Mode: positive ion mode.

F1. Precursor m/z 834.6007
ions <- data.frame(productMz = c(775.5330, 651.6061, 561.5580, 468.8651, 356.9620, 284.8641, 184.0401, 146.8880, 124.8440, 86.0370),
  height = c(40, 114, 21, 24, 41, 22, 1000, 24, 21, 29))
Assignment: The ion is C48H85NO8P+. A better scan would help confirm this. Retention 55.6 min.

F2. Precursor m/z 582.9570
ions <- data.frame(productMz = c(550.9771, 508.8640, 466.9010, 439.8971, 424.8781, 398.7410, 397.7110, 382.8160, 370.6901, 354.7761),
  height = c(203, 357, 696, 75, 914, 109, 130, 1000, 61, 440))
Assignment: Reads as inorganic or metal-containing ion. Retention 55.6 min.

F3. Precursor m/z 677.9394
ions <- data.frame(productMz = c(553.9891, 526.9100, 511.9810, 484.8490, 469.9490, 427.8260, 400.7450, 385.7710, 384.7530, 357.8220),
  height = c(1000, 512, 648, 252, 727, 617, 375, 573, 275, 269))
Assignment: Reads as inorganic or metal-containing ion. Retention 55.6 min.

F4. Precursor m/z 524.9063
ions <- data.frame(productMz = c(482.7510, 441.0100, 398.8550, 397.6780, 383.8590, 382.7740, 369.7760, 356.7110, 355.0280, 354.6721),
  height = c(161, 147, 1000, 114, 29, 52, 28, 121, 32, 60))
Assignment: Reads as inorganic or metal-containing ion. Retention 55.6 min.

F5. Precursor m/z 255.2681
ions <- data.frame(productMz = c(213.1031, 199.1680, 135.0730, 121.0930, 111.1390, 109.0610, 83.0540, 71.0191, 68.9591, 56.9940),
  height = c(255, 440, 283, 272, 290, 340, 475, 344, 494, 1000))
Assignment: No formula scored well. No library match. Retention 55.6 min.

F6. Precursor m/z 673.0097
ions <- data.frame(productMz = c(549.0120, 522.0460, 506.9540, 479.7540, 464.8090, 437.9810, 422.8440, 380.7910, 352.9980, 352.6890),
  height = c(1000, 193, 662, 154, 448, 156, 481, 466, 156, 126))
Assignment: Reads as inorganic or metal-containing ion. Retention 55.7 min.

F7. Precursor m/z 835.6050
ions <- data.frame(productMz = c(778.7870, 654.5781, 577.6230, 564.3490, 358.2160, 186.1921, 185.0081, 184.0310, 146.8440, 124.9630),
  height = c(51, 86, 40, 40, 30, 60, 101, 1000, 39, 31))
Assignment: Tentatively the lipid PC 40:6 (C48H84NO8P, [M+H]+). What was isolated is the M+1 isotope of that ion. Retention 55.7 min.

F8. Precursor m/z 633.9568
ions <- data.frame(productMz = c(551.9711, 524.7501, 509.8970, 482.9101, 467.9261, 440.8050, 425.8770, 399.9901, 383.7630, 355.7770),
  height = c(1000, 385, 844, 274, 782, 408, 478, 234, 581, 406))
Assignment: Reads as inorganic or metal-containing ion. Retention 55.7 min.

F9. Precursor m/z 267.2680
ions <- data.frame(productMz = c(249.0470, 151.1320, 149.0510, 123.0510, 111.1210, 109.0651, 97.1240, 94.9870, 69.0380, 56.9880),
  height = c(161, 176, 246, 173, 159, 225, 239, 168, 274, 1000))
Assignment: No formula scored well. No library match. Retention 55.7 min.

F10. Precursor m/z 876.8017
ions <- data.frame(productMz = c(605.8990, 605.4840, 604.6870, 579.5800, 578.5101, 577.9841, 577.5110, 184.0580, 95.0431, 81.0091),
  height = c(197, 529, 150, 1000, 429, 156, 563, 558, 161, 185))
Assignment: Ion formula probably C55H106NO6+. Retention 55.7 min.

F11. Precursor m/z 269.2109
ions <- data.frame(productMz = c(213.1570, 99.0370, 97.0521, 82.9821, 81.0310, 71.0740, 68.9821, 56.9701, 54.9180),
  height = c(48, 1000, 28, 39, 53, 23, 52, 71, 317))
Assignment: Ion formula probably C16H29O3+. Another ion of the same compound would help confirm this. Some main peaks are unassigned, so the spectrum may be mixed. Retention 55.7 min.

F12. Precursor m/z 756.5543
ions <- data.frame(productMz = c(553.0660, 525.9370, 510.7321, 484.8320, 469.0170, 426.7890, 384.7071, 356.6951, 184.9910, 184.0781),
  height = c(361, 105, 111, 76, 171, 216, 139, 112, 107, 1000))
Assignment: Ion formula probably C42H79NO8P+. Some main peaks are unassigned, so the spectrum may be mixed. Retention 55.7 min.

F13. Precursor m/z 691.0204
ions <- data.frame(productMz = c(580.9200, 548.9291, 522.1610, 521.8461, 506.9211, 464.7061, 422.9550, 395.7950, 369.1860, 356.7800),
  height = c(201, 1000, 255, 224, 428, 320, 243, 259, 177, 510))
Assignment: Reads as inorganic or metal-containing ion. Retention 55.7 min.

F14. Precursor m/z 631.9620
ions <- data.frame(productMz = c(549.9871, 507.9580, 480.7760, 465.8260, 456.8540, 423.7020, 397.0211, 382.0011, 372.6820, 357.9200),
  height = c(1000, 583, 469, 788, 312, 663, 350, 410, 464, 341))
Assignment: Reads as inorganic or metal-containing ion. Retention 55.8 min.

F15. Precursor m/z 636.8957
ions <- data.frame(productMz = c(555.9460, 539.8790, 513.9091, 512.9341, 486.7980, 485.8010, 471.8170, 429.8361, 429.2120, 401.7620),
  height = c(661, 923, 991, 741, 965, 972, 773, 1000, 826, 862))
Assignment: Reads as inorganic or metal-containing ion. Retention 55.8 min.

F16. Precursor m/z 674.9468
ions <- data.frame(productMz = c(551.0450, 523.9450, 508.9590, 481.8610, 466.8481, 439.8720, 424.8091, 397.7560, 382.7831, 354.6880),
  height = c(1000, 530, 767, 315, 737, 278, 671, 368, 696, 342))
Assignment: Reads as inorganic or metal-containing ion. Retention 55.8 min.

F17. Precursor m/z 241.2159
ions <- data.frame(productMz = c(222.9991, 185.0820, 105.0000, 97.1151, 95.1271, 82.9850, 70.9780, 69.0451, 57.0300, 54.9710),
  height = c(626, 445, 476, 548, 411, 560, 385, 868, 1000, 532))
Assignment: No formula scored well. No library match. Retention 55.8 min.

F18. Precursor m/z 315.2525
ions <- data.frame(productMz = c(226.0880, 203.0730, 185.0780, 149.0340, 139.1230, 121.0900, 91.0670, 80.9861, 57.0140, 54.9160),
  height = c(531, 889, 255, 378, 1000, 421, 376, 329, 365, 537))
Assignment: Ion formula probably C18H35O4+. A better scan would help confirm this. Some main peaks are unassigned, so the spectrum may be mixed. Retention 55.8 min.

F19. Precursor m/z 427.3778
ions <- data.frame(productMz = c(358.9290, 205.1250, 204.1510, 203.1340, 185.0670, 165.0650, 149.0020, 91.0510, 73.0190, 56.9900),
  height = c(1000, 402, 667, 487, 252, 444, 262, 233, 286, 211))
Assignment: The ion is C26H51O4+. A better scan would help confirm this. Some main peaks are unassigned, so the spectrum may be mixed. Retention 55.8 min.

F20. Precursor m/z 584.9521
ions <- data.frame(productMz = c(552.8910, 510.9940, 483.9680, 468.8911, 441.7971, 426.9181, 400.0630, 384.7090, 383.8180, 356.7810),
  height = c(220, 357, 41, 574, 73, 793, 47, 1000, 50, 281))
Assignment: Reads as inorganic or metal-containing ion. Retention 55.8 min.

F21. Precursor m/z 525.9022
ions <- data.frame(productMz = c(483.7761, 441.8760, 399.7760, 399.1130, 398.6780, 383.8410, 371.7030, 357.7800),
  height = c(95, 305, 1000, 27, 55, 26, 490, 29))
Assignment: Reads as inorganic or metal-containing ion. Retention 55.8 min.

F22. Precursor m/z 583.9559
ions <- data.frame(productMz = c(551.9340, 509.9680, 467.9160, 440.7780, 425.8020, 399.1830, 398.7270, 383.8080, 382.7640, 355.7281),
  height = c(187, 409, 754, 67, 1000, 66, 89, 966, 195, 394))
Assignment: Reads as inorganic or metal-containing ion. Retention 55.8 min.

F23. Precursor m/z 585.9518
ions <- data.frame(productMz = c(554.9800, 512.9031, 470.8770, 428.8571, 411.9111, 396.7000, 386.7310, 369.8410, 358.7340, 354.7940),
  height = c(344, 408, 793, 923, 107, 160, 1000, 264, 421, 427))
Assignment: Reads as inorganic or metal-containing ion. Retention 55.8 min.

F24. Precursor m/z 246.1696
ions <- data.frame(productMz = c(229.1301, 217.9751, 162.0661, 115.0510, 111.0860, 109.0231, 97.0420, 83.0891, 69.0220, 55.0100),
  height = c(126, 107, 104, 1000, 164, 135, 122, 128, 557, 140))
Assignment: Ion formula probably C12H24NO4+. A better scan would help confirm this. Some main peaks are unassigned, so the spectrum may be mixed. Retention 55.8 min.

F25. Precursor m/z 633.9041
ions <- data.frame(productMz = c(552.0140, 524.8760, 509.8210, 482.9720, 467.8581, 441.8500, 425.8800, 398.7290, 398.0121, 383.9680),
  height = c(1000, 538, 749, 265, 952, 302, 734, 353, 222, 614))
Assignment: Reads as inorganic or metal-containing ion. Retention 55.8 min.

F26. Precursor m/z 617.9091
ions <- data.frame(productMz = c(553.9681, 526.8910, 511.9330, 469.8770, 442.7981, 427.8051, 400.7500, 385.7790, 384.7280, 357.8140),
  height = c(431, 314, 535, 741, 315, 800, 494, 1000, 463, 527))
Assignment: Reads as inorganic or metal-containing ion. Retention 55.8 min.

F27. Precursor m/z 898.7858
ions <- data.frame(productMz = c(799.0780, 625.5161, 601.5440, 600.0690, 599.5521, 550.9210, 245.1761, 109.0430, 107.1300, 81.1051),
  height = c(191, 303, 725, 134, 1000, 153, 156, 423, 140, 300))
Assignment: Ion formula probably C57H104NO6+. Retention 55.8 min.

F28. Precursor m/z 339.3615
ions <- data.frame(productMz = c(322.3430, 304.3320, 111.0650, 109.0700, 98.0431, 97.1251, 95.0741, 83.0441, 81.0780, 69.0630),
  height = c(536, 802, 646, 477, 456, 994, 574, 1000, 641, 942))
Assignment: No formula scored well. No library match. Retention 55.8 min.

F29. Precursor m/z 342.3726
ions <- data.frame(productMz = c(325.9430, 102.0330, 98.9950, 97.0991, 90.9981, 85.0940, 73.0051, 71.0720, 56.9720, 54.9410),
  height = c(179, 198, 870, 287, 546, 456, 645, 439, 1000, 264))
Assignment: No formula scored well. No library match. Retention 55.8 min.

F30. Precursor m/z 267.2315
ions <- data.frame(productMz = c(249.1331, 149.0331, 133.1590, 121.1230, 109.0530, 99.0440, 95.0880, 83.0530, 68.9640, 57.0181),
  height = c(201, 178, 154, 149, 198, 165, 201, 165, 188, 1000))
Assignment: Ion formula probably C17H31O2+. A better scan would help confirm this. Some main peaks are unassigned, so the spectrum may be mixed. Retention 55.8 min.

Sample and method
Organism: Homo sapiens
Acquired on: Orbitrap Eclipse
Sample: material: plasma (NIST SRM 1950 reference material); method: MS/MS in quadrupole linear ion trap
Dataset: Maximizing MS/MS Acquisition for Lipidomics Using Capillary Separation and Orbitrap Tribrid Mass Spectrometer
